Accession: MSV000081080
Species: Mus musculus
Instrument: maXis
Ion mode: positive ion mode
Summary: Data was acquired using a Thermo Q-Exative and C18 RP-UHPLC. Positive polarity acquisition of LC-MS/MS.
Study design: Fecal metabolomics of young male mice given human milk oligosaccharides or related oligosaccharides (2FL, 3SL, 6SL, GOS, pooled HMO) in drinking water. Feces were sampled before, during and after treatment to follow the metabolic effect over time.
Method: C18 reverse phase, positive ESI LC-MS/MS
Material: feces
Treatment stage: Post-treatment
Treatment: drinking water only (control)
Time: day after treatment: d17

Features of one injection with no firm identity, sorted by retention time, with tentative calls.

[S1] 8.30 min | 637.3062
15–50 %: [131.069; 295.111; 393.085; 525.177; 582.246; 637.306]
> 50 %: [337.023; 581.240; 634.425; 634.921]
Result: Losses from the precursor: C4H8 to 581.240.

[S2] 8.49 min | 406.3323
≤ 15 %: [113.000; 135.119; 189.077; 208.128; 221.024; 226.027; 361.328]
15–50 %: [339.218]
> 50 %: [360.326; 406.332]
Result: Ion formula C25H44NO3+; adduct and structure open.

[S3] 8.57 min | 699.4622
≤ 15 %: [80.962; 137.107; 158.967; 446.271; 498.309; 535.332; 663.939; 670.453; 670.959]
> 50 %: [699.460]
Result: Fragments with one fitting formula: 137.107 C8H13N2+.

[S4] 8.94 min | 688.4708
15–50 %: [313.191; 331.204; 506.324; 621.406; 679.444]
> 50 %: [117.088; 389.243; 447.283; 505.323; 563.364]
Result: No annotation.

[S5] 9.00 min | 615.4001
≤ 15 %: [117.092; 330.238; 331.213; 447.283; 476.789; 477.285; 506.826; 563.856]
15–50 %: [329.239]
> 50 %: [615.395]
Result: Fragments with one fitting formula: 117.092 C6H13O2+.

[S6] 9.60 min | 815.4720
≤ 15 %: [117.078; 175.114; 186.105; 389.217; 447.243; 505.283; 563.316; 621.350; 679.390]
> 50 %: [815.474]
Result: Unassigned.

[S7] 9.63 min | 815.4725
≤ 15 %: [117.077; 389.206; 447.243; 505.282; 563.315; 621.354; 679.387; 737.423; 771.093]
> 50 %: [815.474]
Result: Losses from the precursor: C6H6 to 737.423.
